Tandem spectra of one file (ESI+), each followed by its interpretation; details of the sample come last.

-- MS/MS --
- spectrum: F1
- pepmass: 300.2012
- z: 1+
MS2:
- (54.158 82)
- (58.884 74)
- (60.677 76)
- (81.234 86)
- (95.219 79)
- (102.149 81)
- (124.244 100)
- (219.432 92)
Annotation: Composition C12H30NO7+; not identified further. A better scan would help confirm this. Much of the strong signal is not assigned to this ion. It comes off at 8 s. Energy setting: 50.

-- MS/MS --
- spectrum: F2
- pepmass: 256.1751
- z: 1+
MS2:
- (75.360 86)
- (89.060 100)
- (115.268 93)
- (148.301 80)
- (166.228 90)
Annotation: Composition C10H26NO6+; not identified further. Another ion of the same compound would help confirm this. Much of the strong signal is not assigned to this ion. It comes off at 8 s. Energy setting: 50.

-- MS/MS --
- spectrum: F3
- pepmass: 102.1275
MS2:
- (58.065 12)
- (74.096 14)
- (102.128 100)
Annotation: C6H16N+; most likely C6H15N as [M+H]+. No structure assigned. Class: Organonitrogen compounds. It comes off at 8 s. Energy setting: 50.
Chance of each structure for C6H15N [M+H]+: Triethylamine, CCN(CC)CC, p=0.45 | other, p=0.55
Annotated peaks: 102.128 precursor | 74.096 C4H12N+ | 58.065 C3H8N+

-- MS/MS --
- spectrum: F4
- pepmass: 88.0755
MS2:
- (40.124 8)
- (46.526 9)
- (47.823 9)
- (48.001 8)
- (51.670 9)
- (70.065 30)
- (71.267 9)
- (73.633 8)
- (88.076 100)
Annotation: Composition C4H10NO+; not identified further. A better scan would help confirm this. It comes off at 8 s. Energy setting: 50.

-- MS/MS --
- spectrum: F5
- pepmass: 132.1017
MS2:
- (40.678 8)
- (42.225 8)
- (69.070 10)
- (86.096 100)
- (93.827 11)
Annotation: [M+H]+ of C6H13NO2; a weak lead is Isoleucine, CCC(C)C(N)C(=O)O or something close to it. It comes off at 8 s. Energy setting: 50.
Chance of each structure for C6H13NO2 [M+H]+: Isoleucine, CCC(C)C(N)C(=O)O, p=0.30 | Leucine, CC(C)CC(N)C(=O)O, p=0.09 | Norleucine, CCCCC(N)C(=O)O, p=0.03 | other, p=0.58
Annotated peaks: 86.096 C5H12N+ | 69.070 C5H9+

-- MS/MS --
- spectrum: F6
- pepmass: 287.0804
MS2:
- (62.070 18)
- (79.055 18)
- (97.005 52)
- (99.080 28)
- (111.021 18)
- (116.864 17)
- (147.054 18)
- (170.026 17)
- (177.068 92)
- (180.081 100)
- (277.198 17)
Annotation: Tentative composition C9H21O6P2+. It comes off at 8 s. Energy setting: 50.
Chance of each structure for C9H20O6P2 [M+H]+: CCC1(COP(C)(=O)OC)COP(C)(=O)OC1, p=0.36 | other, p=0.64
Annotated peaks: 177.068 C7H14O3P+ | 111.021 C2H8O3P+ | 99.080 C6H11O+ | 97.005 CH6O3P+ | 79.055 C6H7+

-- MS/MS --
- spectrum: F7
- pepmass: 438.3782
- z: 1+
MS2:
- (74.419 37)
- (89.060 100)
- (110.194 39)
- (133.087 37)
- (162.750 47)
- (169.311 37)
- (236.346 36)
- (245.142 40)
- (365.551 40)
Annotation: Tentative composition C23H52NO6+. A better scan would help confirm this. Much of the strong signal is not assigned to this ion. It comes off at 8 s. Energy setting: 50.

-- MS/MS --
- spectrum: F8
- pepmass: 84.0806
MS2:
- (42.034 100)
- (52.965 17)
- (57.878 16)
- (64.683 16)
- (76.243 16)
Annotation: Composition C5H10N+; not identified further. May be an in-source fragment. It comes off at 8 s. Energy setting: 50.
Annotated peaks: 42.034 C2H4N+

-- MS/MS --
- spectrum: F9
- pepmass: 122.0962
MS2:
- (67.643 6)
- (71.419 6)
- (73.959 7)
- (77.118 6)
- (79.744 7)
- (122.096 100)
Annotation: Tentative composition C8H12N+. Another ion of the same compound would help confirm this. It comes off at 9 s. Energy setting: 50.

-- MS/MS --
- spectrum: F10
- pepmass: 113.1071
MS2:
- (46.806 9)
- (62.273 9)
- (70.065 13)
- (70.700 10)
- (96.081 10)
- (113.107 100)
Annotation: Composition C6H13N2+; not identified further. It comes off at 9 s. Energy setting: 50.

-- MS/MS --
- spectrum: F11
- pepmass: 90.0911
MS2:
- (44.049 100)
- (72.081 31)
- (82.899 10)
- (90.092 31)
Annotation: C4H12NO+; most likely C4H11NO as [M+H]+. No structure assigned. The spectrum may be mixed. It comes off at 9 s. Energy setting: 50.
Chance of each structure for C4H11NO [M+H]+: Dimethylethanolamine, CN(C)CCO, p=0.30 | 2-(ethylamino)ethanol, CCNCCO, p=0.06 | other, p=0.64
Annotated peaks: 90.092 precursor | 72.081 C4H10N+ | 44.049 C2H6N+

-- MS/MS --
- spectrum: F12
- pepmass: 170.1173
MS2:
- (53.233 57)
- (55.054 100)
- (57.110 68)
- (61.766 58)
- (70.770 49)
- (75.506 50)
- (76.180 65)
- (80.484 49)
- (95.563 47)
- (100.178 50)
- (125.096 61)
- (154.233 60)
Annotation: Composition C9H16NO2+; not identified further. A better scan would help confirm this. Much of the strong signal is not assigned to this ion. It comes off at 9 s. Energy setting: 50.

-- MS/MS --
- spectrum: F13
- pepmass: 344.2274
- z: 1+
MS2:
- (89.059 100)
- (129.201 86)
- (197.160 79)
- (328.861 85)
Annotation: [M+NH4]+ of C14H30O8; a weak lead is heptaethylene glycol, OCCOCCOCCOCCOCCOCCOCCO or something close to it. It comes off at 9 s. Energy setting: 50.

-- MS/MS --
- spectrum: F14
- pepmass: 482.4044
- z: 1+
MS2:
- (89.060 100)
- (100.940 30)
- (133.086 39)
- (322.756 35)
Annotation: C25H56NO7+; most likely C25H52O7 as [M+NH4]+. No structure assigned. A better scan would help confirm this. It comes off at 9 s. Energy setting: 50.
Chance of each structure for C25H52O7 [M+NH4]+: CCCCCCCCCCCCCOCCOCCOCCOCCOCCOCCO, p=0.46 | CC(C)CCCCCCCCCCOCCOCCOCCOCCOCCOCCO, p=0.03 | other, p=0.51

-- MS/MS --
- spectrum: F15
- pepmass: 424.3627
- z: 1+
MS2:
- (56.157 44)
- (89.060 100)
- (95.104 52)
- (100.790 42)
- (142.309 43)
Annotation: Tentative composition C22H50NO6+. A better scan would help confirm this. Much of the strong signal is not assigned to this ion. It comes off at 9 s. Energy setting: 50.

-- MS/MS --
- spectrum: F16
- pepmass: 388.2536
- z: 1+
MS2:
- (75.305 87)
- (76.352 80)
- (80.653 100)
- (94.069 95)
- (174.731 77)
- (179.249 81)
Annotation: Tentative composition C16H38NO9+. A better scan would help confirm this. Much of the strong signal is not assigned to this ion. It comes off at 10 s. Energy setting: 50.

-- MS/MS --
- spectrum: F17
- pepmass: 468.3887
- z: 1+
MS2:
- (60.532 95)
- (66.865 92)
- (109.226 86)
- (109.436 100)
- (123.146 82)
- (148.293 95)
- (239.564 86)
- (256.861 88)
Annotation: Tentative composition C24H54NO7+. A better scan would help confirm this. Much of the strong signal is not assigned to this ion. It comes off at 10 s. Energy setting: 50.

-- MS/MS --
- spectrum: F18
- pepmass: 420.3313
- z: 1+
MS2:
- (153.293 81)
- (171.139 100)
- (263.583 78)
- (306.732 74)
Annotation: Tentative composition C22H46NO6+. A better scan would help confirm this. Much of the strong signal is not assigned to this ion. It comes off at 10 s. Energy setting: 50.

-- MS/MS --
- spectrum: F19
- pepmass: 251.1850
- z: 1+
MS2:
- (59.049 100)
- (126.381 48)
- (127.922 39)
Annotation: Composition C12H27O5+; not identified further. A better scan would help confirm this. It comes off at 10 s. Energy setting: 50.
Chance of each structure for C12H26O5 [M+H]+: Tetrapropylene glycol, CC(O)COC(C)COC(C)COC(C)CO, p=0.30 | other, p=0.70
Annotated peaks: 59.049 C3H7O+

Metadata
MS platform: Thermo Orbitrap Exploris 240
Run type: blank
Data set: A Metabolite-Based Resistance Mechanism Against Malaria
